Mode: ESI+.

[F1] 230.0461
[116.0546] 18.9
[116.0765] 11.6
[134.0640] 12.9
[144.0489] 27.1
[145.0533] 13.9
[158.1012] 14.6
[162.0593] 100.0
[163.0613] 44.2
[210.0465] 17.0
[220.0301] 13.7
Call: C7H13NNaO4S+; most likely C7H13NO4S as [M+Na]+. No structure assigned. Likely class: Carboxylic acids and derivatives. This ion alone may not settle the call. (p = 0.77). Retention time: 2.7 min.
Peaks: 116.0546 C5H10NS+ (C2H3NaO4 lost); 134.0640 C5H12NOS+ (C2HNaO3 lost); 144.0489 C6H10NOS+ (CH3NaO3 lost); 162.0593 C6H12NO2S+ (CHNaO2 lost)

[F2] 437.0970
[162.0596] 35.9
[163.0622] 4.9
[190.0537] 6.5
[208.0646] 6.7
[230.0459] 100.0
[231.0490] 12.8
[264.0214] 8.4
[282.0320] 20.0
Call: Ion formula probably C20H18N2NaO8+. (p = 0.87). Retention time: 2.7 min.
Peaks: 230.0459 C12H8NO4+

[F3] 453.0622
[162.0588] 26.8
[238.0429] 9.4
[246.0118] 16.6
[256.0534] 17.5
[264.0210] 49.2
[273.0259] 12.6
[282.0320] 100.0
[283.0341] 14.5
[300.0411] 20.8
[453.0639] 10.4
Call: Candidate ion formulas, none certain: C18H17N2O10S+ 0.25. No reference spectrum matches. Retention time: 2.7 min.

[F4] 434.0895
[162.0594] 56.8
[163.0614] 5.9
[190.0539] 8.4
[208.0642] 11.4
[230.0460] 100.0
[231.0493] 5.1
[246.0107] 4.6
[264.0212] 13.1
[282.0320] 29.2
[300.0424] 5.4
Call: Candidate ion formulas, none certain: C15H20N3O10S+ 0.08. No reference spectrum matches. Retention time: 2.7 min.

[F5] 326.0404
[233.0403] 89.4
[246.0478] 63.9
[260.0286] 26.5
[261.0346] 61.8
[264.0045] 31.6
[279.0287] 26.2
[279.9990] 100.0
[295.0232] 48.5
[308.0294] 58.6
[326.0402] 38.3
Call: The ion is C11H12N5O3S2+. Retention time: 2.8 min.

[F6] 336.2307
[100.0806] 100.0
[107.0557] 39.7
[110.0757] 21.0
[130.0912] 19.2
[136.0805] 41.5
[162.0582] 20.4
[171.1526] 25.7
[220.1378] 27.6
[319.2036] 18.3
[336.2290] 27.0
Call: Ion formula probably C18H30N3O3+. A better scan would help confirm this. Some main peaks are unassigned, so the spectrum may be mixed. Retention time: 2.8 min.

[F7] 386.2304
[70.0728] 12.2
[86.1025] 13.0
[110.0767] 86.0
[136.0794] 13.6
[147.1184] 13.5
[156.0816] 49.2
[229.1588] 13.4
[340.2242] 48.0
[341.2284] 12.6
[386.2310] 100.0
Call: Ion formula probably C18H32N3O6+. A better scan would help confirm this. Retention time: 2.8 min.

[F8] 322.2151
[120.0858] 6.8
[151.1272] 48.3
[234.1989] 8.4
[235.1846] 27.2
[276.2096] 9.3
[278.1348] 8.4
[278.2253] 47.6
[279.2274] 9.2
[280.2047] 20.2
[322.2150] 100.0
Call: Mass differences fit C2H2O to 280.2047, CO2 to 278.2253, CH2O2 to 276.2096. No formula scored well. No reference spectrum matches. Retention time: 2.8 min.

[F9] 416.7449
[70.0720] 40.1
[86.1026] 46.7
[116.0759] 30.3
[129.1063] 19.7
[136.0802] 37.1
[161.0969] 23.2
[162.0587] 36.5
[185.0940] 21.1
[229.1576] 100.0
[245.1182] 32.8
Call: No formula scored well. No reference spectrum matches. Retention time: 2.8 min.

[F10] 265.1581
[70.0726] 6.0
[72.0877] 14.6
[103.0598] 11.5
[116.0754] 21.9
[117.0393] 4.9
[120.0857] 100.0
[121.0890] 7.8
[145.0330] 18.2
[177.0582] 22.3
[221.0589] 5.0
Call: C14H21N2O3+; most likely C14H20N2O3 as [M+H]+. No structure assigned. Some main peaks are unassigned, so the spectrum may be mixed. Retention time: 2.9 min.

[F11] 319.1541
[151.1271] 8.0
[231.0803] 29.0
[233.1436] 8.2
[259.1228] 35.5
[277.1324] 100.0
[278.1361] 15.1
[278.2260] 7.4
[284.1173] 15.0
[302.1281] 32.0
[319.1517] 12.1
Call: Ion formula probably C14H19N6O3+. A better scan would help confirm this. (p = 0.75). Retention time: 2.9 min.
Peaks: 277.1324 C13H17N4O3+ (CH2N2 lost); 284.1173 C14H14N5O2+ (H2O + NH3 lost); 302.1281 C14H16N5O3+ (NH3 lost); 319.1517 C14H19N6O3+ precursor

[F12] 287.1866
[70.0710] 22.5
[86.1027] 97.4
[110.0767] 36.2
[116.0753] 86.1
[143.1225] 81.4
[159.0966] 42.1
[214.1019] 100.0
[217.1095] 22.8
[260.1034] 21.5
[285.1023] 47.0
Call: No formula scored well. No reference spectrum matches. Retention time: 2.9 min.

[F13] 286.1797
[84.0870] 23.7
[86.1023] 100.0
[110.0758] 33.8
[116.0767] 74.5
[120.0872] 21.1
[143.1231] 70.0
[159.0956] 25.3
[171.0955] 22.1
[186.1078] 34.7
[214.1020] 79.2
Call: C13H24N3O4+; most likely C13H23N3O4 as [M+H]+. No structure assigned. Some main peaks are unassigned, so the spectrum may be mixed. Retention time: 2.9 min.

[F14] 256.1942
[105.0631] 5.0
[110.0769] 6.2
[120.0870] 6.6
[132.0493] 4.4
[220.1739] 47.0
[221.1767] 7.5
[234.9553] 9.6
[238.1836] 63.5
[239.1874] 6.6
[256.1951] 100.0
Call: Mass differences fit H2O to 238.1836, 2 H2O to 220.1739. No formula scored well. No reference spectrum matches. Retention time: 3.0 min.

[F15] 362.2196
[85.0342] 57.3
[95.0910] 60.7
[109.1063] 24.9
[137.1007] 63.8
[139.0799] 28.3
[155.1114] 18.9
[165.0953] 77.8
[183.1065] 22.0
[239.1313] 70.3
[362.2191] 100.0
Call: Ion formula probably C17H32NO7+. Some main peaks are unassigned, so the spectrum may be mixed. Retention time: 3.0 min.

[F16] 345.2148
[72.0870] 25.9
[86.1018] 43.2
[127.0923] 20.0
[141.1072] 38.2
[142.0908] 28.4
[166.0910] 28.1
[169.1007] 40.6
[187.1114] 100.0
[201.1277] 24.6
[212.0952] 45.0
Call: C15H29N4O5+; most likely C15H28N4O5 as [M+H]+. No structure assigned. Retention time: 3.0 min.

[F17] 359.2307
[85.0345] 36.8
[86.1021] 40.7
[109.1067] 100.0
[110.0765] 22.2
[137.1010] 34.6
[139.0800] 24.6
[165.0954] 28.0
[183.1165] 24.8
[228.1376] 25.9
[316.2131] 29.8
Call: The ion is C16H31N4O5+. A better scan would help confirm this. Some main peaks are unassigned, so the spectrum may be mixed. Retention time: 3.0 min.

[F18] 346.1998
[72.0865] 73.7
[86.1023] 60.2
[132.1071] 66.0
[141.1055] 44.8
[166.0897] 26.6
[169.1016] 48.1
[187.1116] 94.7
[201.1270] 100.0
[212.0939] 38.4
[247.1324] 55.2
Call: Ion formula probably C15H28N3O6+. Retention time: 3.1 min.

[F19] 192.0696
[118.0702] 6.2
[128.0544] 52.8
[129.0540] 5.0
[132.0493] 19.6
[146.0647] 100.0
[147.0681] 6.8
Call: [M+H]+ of C7H13NO3S; best candidate, uncertain: N-acetyl-dl-methionine, CSCCC(NC(C)=O)C(=O)O. Likely class: Carboxylic acids and derivatives. (p = 0.52). Retention time: 3.1 min.
Structure candidates for C7H13NO3S [M+H]+, most likely first: N-acetyl-dl-methionine, CSCCC(NC(C)=O)C(=O)O (0.52); CC(=O)CNC(CCS)C(=O)O (0.05); none of these (0.43)
Peaks: 118.0702 C5H12NS+ (C2H2O3 lost); 128.0544 C6H10NS+ (CH2O2 + H2O lost); 132.0493 C5H10NOS+ (C2H4O2 lost); 146.0647 C6H12NOS+ (CH2O2 lost)

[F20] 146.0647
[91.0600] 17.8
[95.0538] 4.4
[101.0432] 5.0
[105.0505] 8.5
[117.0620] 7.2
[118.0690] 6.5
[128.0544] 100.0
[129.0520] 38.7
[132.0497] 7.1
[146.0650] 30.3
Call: C6H12NOS+; most likely C6H11NOS as [M+H]+. No structure assigned. A better scan would help confirm this. (p = 0.78). Retention time: 3.1 min.
Peaks: 101.0432 C5H9S+ (CH3NO lost); 118.0690 C5H12NS+ (CO lost); 128.0544 C6H10NS+ (H2O lost); 146.0650 C6H12NOS+ precursor

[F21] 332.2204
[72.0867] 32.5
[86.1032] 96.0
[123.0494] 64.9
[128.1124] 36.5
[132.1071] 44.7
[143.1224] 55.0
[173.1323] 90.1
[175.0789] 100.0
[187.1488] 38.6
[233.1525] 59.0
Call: Ion formula probably C15H30N3O5+. A better scan would help confirm this. Some main peaks are unassigned, so the spectrum may be mixed. Retention time: 3.1 min.

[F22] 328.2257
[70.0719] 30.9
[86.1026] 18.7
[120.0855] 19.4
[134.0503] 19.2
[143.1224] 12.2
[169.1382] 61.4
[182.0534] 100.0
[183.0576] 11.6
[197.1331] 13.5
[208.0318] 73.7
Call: Ion formula probably C16H30N3O4+. A better scan would help confirm this. Some main peaks are unassigned, so the spectrum may be mixed. Retention time: 3.1 min.

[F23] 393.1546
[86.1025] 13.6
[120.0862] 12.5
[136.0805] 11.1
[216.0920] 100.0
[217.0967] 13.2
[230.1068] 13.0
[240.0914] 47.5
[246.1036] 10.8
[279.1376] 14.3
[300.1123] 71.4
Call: [M+H]+ of C16H20N6O6; best candidate, uncertain: COC(=O)NC(C(=O)OC)C(O)Cc1c(C)nc2n(C)c3nc[nH]c3c(=O)n12. (p = 0.62). Retention time: 3.2 min.
Structure candidates for C16H20N6O6 [M+H]+, most likely first: COC(=O)NC(C(=O)OC)C(O)Cc1c(C)nc2n(C)c3nc[nH]c3c(=O)n12 (0.62); COC(=O)NC(CC(O)c1c(C)nc2n(C)c3nc[nH]c3c(=O)n12)C(=O)OC (in silico) (0.03); none of these (0.35)
Peaks: 216.0920 C12H12N2O2+•; 230.1068 C13H14N2O2+•; 240.0914 C14H12N2O2+•; 279.1376 C15H15N6+ (CH6O6 lost); 300.1123 C14H14N5O3+ (C2H7NO3 lost)

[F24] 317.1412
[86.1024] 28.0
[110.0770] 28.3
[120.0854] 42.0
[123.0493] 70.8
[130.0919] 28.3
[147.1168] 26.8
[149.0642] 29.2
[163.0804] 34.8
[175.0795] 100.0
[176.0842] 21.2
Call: The ion is C18H21O5+. A better scan would help confirm this. Some main peaks are unassigned, so the spectrum may be mixed. Retention time: 3.2 min.

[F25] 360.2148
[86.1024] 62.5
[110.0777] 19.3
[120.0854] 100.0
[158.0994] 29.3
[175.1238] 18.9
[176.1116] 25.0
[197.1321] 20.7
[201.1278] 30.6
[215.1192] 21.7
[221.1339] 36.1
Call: The ion is C16H30N3O6+. A better scan would help confirm this. Retention time: 3.2 min.

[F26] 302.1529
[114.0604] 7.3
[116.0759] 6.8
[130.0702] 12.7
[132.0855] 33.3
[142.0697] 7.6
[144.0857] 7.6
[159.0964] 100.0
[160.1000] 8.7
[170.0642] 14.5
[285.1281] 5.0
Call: Ion formula probably C16H20N3O3+. A better scan would help confirm this. Some main peaks are unassigned, so the spectrum may be mixed. Retention time: 3.2 min.

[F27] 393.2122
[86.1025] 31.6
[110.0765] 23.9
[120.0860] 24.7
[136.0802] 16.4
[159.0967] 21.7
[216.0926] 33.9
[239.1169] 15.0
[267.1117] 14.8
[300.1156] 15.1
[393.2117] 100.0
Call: No formula scored well. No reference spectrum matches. Retention time: 3.2 min.

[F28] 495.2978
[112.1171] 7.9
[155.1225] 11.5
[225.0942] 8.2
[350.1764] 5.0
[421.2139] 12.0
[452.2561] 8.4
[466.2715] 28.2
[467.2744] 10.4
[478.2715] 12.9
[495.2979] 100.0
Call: C28H39N4O4+; most likely C28H38N4O4 as [M+H]+. No structure assigned. Likely class: Macrolactams. (p = 0.77). Retention time: 3.2 min.
Structure candidates for C28H38N4O4 [M+H]+, most likely first: O=C1CC2NCCCNCCCCN(CCCN1)C(=O)CCc1ccc(O)c(c1)Oc1ccc2cc1 (in silico) (0.17); none of these (0.83)
Peaks: 350.1764 C22H24NO3+ (C6H15N3O lost); 421.2139 C25H29N2O4+ (C3H10N2 lost); 452.2561 C26H34N3O4+ (C2H5N lost); 466.2715 C27H36N3O4+ (CH3N lost); 478.2715 C28H36N3O4+ (NH3 lost); 495.2979 C28H39N4O4+ precursor

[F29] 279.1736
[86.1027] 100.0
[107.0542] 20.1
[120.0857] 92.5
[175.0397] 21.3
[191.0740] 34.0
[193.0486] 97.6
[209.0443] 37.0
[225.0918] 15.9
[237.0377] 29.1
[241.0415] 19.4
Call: Ion formula probably C15H23N2O3+. A better scan would help confirm this. Some main peaks are unassigned, so the spectrum may be mixed. Retention time: 3.3 min.

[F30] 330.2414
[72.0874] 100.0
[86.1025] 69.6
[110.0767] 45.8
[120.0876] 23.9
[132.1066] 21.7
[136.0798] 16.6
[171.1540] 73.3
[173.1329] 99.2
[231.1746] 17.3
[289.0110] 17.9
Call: Ion formula probably C16H32N3O4+. Some main peaks are unassigned, so the spectrum may be mixed. Retention time: 3.3 min.

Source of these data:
Species: Mus musculus
Instrument: impact
Latitude and longitude as deposited: 32.84 N, 117.26 W
Material: feces
Infection phase: pre
Time: day 0 post-infection
Treatment: Trypanosoma cruzi infection (CL+Luc)
Health: Chagas disease (infected)
Method: LC-MS C18 positive ESI, maXis Impact
Extract: 50% methanol
Keywords: Chagas, fecal, Trypanosoma cruzi
